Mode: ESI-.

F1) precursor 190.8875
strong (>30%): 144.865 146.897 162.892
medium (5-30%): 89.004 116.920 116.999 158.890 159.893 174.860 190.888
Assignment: Likely inorganic or metal-containing ion. The spectrum may be mixed. Elutes at 31.2 min. Collision energy 21.5.

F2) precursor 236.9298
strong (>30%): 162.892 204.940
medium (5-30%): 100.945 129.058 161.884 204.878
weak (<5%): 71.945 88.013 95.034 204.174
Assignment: Likely inorganic or metal-containing ion. Elutes at 31.3 min. Collision energy 21.5.

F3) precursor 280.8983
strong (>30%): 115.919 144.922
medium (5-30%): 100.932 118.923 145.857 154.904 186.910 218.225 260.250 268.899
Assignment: Likely inorganic or metal-containing ion. Elutes at 31.2 min. Collision energy 21.5.

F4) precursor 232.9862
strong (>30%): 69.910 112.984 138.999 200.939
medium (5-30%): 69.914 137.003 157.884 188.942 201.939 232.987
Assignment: Likely inorganic or metal-containing ion. A better scan would help confirm this. The spectrum may be mixed. Elutes at 31.2 min. Collision energy 21.5.

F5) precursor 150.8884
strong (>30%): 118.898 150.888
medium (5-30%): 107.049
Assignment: Likely inorganic or metal-containing ion. A better scan would help confirm this. Elutes at 31.3 min. Collision energy 21.5.

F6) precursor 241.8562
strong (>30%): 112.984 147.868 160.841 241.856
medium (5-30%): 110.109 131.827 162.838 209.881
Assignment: Likely inorganic or metal-containing ion. A better scan would help confirm this. Elutes at 31.2 min. Collision energy 21.5.

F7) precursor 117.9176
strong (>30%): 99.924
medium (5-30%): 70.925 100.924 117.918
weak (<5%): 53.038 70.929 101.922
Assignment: Likely inorganic or metal-containing ion. A better scan would help confirm this. The spectrum may be mixed. Elutes at 31.3 min. Collision energy 21.5.

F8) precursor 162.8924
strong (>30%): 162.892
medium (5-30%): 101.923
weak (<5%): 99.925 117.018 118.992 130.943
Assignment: Likely inorganic or metal-containing ion. Elutes at 31.3 min. Collision energy 21.5.

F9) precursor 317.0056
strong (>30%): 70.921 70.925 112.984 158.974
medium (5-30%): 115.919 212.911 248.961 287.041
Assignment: Likely inorganic or metal-containing ion. Elutes at 31.2 min. Collision energy 21.5.

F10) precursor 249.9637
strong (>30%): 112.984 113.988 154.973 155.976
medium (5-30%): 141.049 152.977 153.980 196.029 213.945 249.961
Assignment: Likely inorganic or metal-containing ion. The spectrum may be mixed. Elutes at 31.2 min. Collision energy 21.5.

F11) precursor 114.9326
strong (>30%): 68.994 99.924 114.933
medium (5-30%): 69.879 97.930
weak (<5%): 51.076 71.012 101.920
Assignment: Likely inorganic or metal-containing ion. A better scan would help confirm this. Elutes at 31.3 min. Collision energy 21.5.

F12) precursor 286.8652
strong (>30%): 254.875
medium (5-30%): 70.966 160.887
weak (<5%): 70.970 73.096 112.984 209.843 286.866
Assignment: Likely inorganic or metal-containing ion. A better scan would help confirm this. Elutes at 31.3 min. Collision energy 21.5.

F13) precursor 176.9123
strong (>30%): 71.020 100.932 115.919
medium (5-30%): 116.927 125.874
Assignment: Likely inorganic or metal-containing ion. Elutes at 31.3 min. Collision energy 21.5.

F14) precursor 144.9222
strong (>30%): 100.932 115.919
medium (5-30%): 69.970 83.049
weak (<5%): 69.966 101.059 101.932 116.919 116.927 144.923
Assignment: Likely inorganic or metal-containing ion. Elutes at 31.3 min. Collision energy 21.5.

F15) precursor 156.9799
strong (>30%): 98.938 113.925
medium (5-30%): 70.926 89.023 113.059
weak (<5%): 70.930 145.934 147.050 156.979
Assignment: Likely inorganic or metal-containing ion. Elutes at 31.3 min. Collision energy 21.5.

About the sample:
Sample origin: Solanum lycopersicum
Acquired on: Thermo Q Exactive Plus Orbitrap
Strain: Moneymaker
Treatment: control (no waterlogging)
Extract: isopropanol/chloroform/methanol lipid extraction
Material: roots
Method: C30 reversed phase, negative mode
Sample: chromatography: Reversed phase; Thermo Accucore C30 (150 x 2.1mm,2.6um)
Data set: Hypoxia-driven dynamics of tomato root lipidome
